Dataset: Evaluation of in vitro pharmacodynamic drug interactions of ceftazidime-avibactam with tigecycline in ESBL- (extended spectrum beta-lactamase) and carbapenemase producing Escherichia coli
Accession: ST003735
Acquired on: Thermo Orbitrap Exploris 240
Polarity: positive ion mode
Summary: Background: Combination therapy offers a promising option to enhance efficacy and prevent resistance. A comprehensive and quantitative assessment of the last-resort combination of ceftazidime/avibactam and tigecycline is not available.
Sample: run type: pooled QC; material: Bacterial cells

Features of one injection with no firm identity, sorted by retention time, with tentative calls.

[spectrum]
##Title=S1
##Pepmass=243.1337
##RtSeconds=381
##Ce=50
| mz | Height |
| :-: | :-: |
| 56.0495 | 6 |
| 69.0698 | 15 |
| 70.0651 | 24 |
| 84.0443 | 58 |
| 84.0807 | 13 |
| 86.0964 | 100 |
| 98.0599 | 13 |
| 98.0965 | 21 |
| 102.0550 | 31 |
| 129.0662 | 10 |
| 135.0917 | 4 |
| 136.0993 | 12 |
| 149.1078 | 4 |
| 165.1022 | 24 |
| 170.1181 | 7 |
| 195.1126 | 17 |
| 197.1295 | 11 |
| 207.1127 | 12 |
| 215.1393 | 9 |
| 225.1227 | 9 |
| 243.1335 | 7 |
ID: Losses from the precursor: 2 H2O to 207.1127, CH2O2 to 197.1295. The ion is C11H19N2O4+. A better scan would help confirm this.

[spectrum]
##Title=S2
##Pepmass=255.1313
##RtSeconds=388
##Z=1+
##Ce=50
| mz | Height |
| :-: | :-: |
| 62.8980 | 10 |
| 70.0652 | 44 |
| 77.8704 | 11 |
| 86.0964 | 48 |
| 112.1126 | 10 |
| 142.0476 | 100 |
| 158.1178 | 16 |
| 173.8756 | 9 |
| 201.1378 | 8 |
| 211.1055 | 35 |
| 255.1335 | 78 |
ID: By mass alone: 158.1178 C8H16NO2+, 86.0964 C5H12N+, 70.0652 C4H8N+. Tentative formulas, best first: C10H20N2NaO4+, score 0.44.

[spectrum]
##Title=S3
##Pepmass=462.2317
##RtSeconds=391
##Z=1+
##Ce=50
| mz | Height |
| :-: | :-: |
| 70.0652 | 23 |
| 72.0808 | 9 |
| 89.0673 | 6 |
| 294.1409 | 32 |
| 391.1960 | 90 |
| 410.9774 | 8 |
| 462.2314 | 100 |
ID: Main product ions: 294.1409 C9H20N5O6+, 72.0808 C4H10N+, 70.0652 C4H8N+. Ion C20H33N5NaO6+, likely [M+Na]+ of C20H33N5O6; structure open. Class: Polypeptides.

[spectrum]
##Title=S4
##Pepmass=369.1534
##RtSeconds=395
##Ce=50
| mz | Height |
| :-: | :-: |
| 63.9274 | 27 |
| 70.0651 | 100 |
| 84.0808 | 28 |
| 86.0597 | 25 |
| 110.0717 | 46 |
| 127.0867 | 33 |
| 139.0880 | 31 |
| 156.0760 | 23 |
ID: By mass alone: 127.0867 C6H11N2O+, 84.0808 C5H10N+, 70.0651 C4H8N+.

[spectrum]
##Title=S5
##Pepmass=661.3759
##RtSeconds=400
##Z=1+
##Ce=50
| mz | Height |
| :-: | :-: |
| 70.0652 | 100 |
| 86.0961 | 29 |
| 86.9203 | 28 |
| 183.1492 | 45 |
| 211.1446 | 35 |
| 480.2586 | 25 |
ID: By mass alone: 86.0961 C5H12N+, 70.0652 C4H8N+.

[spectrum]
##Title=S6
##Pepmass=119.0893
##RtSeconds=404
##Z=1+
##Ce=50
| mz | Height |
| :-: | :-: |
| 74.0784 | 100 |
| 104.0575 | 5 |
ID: Best ion formula, uncertain: C5H12NO2+. The selected precursor is its M+1 isotope peak.

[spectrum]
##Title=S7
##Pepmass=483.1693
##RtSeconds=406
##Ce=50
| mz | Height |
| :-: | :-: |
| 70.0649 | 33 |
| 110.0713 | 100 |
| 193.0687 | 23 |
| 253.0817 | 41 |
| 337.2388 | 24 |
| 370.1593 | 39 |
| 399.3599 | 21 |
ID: By mass alone: 110.0713 C5H8N3+, 70.0649 C4H8N+. Tentative formulas, best first: C24H27N4O5S+, score 0.14.

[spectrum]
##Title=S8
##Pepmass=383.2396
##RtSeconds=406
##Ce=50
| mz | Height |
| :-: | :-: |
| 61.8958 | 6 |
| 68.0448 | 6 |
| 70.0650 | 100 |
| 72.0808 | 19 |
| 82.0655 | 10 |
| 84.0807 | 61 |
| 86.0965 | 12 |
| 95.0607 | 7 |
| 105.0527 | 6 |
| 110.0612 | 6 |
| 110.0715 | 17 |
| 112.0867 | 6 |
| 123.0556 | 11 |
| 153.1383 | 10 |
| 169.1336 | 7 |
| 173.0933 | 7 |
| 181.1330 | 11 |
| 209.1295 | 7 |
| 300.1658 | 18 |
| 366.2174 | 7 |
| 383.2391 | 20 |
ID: Ion C17H31N6O4+, likely [M+H]+ of C17H30N6O4; structure open.

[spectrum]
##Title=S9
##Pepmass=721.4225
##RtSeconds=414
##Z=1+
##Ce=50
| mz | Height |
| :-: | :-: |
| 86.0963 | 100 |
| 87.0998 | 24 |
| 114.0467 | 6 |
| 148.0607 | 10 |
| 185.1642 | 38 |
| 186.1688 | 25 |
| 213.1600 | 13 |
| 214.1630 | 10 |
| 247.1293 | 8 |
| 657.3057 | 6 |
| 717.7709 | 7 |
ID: By mass alone: 148.0607 C5H10NO4+, 86.0963 C5H12N+.

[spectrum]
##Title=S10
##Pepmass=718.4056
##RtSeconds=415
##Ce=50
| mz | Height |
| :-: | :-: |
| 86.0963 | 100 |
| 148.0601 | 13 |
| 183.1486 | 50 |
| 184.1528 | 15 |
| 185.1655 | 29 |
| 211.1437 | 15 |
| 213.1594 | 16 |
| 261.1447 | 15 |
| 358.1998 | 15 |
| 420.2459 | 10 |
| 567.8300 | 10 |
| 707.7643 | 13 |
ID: By mass alone: 148.0601 C5H10NO4+, 86.0963 C5H12N+.

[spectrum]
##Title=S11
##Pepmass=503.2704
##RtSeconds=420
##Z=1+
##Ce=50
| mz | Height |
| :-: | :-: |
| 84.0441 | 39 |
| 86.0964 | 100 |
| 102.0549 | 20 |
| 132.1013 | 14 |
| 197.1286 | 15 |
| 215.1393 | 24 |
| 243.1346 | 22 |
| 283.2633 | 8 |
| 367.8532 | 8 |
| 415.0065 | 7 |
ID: By mass alone: 102.0549 C4H8NO2+, 86.0964 C5H12N+, 84.0441 C4H6NO+.

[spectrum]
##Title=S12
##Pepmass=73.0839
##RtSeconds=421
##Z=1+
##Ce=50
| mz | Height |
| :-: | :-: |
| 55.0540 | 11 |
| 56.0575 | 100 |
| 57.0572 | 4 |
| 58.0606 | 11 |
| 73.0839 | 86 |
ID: Losses from the precursor: NH3 to 56.0575. The ion is C4H10N+. The selected precursor is its M+1 isotope peak.

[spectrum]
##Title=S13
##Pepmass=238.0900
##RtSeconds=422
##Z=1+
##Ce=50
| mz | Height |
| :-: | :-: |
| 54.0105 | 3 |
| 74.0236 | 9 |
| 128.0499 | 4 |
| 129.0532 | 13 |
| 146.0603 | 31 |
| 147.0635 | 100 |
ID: The ion is C11H13N2O4+. The selected precursor is its M+1 isotope peak.

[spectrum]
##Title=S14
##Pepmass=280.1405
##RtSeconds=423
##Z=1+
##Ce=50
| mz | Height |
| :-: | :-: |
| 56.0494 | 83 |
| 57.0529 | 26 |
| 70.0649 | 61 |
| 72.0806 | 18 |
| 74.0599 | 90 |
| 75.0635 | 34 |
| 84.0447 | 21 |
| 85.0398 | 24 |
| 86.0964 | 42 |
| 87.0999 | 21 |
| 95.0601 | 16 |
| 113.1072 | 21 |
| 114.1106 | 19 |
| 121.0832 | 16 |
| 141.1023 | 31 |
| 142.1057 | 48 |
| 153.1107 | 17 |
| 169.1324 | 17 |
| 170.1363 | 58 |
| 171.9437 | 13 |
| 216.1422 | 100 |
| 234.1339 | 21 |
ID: Ion C11H23N2O4S+, likely [M+H]+ of C11H22N2O4S; structure open. Class: Carboxylic acids and derivatives. The selected precursor is its M+1 isotope peak.

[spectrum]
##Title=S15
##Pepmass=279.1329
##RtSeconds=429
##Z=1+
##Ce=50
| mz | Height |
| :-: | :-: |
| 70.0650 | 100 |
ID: Best ion formula, uncertain: C14H19N2O4+. Class: Carboxylic acids and derivatives.
Chance of each structure for C14H18N2O4 [M+H]+: prolyltyrosine, O=C(O)C(Cc1ccc(O)cc1)NC(=O)C1CCCN1, p=0.44; none of these, p=0.56

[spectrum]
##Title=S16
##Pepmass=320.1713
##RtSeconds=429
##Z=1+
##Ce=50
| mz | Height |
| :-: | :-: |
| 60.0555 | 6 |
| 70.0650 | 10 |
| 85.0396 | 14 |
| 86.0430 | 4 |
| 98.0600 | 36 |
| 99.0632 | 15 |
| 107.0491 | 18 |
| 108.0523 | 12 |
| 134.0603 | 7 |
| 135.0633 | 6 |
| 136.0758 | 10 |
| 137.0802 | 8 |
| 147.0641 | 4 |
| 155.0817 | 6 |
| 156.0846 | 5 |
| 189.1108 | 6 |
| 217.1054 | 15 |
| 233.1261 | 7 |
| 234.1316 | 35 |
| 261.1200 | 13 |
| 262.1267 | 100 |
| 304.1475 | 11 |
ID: The ion is C15H22N5O3+. A better scan would help confirm this. Some main peaks are unassigned, so the spectrum may be mixed.

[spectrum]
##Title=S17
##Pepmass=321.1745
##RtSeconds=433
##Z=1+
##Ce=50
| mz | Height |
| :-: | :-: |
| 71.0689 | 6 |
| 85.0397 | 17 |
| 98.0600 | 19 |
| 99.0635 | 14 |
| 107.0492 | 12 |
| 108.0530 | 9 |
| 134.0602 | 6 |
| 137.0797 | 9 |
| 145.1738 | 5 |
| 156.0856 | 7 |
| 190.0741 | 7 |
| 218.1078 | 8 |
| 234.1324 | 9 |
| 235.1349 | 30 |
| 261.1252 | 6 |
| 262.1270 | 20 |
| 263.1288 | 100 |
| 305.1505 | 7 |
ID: The ion is C15H22N5O3+. The selected precursor is its M+1 isotope peak.

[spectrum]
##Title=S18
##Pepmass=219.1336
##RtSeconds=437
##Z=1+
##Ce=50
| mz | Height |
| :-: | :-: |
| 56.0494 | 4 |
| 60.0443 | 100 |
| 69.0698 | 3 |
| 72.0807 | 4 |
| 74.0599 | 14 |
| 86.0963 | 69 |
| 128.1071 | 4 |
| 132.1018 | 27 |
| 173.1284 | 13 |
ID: Losses from the precursor: CH2O2 to 173.1284. Ion C9H19N2O4+, likely [M+H]+ of C9H18N2O4; structure open. Class: Carboxylic acids and derivatives.
Chance of each structure for C9H18N2O4 [M+H]+: Serylleucine, CC(C)CC(NC(=O)C(N)CO)C(=O)O, p=0.30; Ser-Ile, CCC(C)C(NC(=O)C(N)CO)C(=O)O, p=0.13; none of these, p=0.57

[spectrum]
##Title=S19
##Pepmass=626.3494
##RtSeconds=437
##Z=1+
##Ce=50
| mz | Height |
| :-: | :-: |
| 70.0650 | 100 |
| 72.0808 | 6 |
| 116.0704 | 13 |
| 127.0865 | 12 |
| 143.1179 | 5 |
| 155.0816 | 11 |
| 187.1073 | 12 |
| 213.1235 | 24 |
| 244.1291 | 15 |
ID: By mass alone: 127.0865 C6H11N2O+, 116.0704 C5H10NO2+, 70.0650 C4H8N+. Tentative formulas, best first: C28H48N7O9+, score 0.08.

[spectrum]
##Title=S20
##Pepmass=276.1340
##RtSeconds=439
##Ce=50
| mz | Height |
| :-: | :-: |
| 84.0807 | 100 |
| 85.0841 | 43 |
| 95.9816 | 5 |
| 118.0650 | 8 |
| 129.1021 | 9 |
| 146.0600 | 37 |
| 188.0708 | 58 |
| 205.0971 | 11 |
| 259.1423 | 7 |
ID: Fragment formulas: 205.0971 C11H13N2O2+, 188.0708 C11H10NO2+, 146.0600 C9H8NO+, 129.1021 C6H13N2O+, 118.0650 C8H8N+, 84.0807 C5H10N+. Tentatively Alanyl-tryptophan, CC(N)C(=O)NC(Cc1c[nH]c2ccccc12)C(=O)O or a related isomer (C14H17N3O3, [M+H]+). Class: Carboxylic acids and derivatives.
Chance of each structure for C14H17N3O3 [M+H]+: Alanyl-tryptophan, CC(N)C(=O)NC(Cc1c[nH]c2ccccc12)C(=O)O, p=0.52; CNCC(=O)NC(Cc1c[nH]c2ccccc12)C(=O)O, p=0.03; none of these, p=0.45

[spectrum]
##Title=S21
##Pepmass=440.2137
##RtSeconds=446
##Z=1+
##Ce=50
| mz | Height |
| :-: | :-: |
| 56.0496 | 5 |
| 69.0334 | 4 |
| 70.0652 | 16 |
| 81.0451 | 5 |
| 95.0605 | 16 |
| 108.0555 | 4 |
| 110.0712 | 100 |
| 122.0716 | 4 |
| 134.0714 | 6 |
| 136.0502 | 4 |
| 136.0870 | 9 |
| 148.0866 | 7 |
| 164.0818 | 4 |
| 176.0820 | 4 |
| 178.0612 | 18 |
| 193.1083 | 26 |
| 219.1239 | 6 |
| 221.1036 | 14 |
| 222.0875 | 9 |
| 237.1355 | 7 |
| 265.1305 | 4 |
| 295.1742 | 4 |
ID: Fragment formulas: 193.1083 C9H13N4O+, 178.0612 C8H8N3O2+, 110.0712 C5H8N3+. Best ion formula, uncertain: C19H30N5O7+.

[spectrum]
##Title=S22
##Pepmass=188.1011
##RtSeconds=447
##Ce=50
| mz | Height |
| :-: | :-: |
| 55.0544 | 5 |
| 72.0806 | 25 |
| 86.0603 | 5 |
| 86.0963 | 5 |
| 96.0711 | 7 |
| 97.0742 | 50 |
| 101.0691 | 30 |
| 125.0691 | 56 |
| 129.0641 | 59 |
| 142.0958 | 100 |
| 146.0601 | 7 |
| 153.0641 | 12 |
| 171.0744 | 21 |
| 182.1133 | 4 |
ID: Losses from the precursor: NH3 to 171.0744, H2O + NH3 to 153.0641, CH2O2 to 142.0958. By mass alone: 72.0806 C4H10N+.
